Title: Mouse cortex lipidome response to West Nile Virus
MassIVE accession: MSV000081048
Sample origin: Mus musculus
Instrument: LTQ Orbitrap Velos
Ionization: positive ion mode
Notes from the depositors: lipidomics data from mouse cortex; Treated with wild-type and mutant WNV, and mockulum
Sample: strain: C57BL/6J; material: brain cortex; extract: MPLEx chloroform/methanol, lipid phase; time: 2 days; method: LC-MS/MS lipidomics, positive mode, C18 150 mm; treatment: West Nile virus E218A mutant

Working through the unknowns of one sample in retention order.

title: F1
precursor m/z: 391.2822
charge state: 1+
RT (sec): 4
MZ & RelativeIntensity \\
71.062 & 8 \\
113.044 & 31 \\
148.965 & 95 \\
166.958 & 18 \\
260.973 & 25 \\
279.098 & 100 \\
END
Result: Best ion formula, uncertain: C24H39O4+. A better scan would help confirm this. Much of the strong signal is not assigned to this ion.

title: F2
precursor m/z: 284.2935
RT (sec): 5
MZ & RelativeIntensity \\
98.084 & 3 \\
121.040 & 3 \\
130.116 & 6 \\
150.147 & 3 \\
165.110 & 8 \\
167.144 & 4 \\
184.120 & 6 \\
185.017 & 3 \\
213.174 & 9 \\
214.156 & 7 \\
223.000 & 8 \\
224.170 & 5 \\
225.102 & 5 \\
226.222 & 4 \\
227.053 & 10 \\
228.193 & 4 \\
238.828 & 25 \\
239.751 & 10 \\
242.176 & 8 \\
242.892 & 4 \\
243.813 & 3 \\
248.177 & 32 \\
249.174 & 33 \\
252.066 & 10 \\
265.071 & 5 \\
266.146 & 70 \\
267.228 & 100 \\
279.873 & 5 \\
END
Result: Best ion formula, uncertain: C18H38NO+.

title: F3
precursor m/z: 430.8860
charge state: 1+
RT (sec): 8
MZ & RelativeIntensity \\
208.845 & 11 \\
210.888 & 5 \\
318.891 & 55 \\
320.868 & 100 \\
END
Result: Reads as inorganic or metal-containing ion. Confidence 0.65.

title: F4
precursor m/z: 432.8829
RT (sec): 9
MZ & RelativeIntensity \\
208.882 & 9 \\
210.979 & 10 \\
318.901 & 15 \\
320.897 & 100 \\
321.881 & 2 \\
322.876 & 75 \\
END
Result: Reads as inorganic or metal-containing ion. A better scan would help confirm this. Confidence 0.78.

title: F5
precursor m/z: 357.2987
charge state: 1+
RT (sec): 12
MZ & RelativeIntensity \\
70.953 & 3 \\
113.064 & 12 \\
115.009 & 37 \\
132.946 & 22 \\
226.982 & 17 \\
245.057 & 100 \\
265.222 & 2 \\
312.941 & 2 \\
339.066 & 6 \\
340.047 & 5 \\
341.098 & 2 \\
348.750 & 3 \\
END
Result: The ion is C21H41O4+. A better scan would help confirm this. Much of the strong signal is not assigned to this ion.

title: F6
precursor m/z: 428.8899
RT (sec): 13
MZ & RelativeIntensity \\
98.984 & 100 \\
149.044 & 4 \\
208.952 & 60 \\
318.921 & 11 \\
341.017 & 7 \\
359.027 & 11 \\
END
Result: Likely Tris(1,3-dichloro-2-propyl) phosphate, O=P(OC(CCl)CCl)(OC(CCl)CCl)OC(CCl)CCl or a close isomer (C9H15Cl6O4P, [M+H]+). Likely class: Organic phosphoric acids and derivatives. Confidence 0.77.
Annotated peaks: 208.952 C3H8Cl2O4P+
Chance of each structure for C9H15Cl6O4P [M+H]+: Tris(1,3-dichloro-2-propyl) phosphate, O=P(OC(CCl)CCl)(OC(CCl)CCl)OC(CCl)CCl: 40% | other: 60%

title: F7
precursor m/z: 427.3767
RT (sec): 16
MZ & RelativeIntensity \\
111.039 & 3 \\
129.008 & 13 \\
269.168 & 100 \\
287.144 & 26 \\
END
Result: The ion is C26H51O4+. A better scan would help confirm this. Much of the strong signal is not assigned to this ion.

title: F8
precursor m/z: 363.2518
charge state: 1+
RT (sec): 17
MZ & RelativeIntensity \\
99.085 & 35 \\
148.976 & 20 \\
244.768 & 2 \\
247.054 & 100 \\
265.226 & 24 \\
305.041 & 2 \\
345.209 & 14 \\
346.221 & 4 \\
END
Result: Best ion formula, uncertain: C22H35O4+. A better scan would help confirm this. Much of the strong signal is not assigned to this ion.

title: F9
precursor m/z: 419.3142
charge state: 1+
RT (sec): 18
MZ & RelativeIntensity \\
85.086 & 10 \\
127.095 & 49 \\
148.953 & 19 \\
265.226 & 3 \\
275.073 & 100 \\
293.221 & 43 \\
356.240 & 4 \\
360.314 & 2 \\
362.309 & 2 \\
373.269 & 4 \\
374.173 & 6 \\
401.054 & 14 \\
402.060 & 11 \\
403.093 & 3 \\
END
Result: Best ion formula, uncertain: C26H43O4+. This ion alone may not settle the call. Much of the strong signal is not assigned to this ion.

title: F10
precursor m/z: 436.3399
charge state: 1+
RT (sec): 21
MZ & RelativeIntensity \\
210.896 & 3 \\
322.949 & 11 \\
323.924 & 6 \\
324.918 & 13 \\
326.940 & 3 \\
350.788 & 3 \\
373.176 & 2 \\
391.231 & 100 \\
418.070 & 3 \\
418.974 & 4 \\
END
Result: Best ion formula, uncertain: C26H46NO4+. Much of the strong signal is not assigned to this ion.

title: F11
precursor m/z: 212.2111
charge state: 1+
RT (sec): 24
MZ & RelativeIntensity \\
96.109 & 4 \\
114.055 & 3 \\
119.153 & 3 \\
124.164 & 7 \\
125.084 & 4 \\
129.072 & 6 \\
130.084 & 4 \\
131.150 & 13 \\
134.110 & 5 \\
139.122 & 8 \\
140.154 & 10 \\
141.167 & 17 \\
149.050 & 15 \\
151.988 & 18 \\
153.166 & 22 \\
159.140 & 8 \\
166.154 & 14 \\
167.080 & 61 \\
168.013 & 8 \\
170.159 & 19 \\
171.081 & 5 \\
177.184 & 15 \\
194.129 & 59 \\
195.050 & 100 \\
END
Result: The ion is C12H26N3+. A better scan would help confirm this. Much of the strong signal is not assigned to this ion.

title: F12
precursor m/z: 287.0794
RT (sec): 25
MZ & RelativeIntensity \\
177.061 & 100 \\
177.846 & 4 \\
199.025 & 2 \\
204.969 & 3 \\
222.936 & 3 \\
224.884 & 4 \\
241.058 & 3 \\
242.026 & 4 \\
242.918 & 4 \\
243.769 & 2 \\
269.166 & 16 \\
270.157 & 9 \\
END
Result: Best ion formula, uncertain: C10H15N4O4S+. A better scan would help confirm this. Confidence 0.69.
Annotated peaks: 177.061 C4H9N4O4+

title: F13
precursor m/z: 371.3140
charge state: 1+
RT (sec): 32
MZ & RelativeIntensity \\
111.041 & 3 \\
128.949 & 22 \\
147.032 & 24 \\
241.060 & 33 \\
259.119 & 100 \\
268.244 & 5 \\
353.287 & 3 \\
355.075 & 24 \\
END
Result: The ion is C22H43O4+. A better scan would help confirm this. Much of the strong signal is not assigned to this ion.

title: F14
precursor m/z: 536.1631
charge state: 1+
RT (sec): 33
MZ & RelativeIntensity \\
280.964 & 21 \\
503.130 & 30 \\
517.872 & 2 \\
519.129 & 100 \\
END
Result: Reads as siloxane background ion. A better scan would help confirm this. Confidence 0.93.

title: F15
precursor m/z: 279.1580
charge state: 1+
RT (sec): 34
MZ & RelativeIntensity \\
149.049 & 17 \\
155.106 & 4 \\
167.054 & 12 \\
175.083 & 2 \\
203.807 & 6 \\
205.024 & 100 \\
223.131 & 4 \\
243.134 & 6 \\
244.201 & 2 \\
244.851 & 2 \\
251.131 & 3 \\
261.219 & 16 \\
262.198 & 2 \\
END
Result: The ion is C16H23O4+. A better scan would help confirm this. Much of the strong signal is not assigned to this ion.

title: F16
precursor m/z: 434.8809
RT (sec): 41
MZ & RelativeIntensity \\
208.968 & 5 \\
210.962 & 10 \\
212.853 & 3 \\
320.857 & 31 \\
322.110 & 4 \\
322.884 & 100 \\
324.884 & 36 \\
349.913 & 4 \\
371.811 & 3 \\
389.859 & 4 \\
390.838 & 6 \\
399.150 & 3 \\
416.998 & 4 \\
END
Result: Reads as inorganic or metal-containing ion. Confidence 0.80.

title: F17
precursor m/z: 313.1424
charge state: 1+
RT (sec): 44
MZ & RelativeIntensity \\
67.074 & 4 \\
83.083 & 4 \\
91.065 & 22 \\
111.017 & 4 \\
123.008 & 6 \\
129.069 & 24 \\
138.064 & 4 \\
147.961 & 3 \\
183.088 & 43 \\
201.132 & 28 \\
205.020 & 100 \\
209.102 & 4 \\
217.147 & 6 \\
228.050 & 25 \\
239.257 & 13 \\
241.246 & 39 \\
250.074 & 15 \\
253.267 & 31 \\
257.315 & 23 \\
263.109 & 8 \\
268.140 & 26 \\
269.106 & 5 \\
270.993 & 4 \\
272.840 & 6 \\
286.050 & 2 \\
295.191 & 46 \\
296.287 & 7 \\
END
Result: Best ion formula, uncertain: C19H21O4+. A better scan would help confirm this.

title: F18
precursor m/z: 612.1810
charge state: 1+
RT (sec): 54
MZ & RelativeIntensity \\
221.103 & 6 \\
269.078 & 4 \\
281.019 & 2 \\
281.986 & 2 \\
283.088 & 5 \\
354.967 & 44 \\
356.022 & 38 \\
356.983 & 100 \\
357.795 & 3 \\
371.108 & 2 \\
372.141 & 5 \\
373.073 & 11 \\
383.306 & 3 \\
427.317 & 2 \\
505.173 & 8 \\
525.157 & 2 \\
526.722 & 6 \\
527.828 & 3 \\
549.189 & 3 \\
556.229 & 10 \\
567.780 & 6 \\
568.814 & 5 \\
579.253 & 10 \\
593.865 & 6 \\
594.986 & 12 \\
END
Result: Reads as siloxane background ion. A better scan would help confirm this. Confidence 0.91.

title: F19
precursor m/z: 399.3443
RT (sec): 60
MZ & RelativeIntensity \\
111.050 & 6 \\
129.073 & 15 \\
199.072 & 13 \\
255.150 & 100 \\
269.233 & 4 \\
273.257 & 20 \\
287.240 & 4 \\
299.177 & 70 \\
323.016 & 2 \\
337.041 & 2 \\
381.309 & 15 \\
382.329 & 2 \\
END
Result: The ion is C24H47O4+. A better scan would help confirm this. Much of the strong signal is not assigned to this ion.
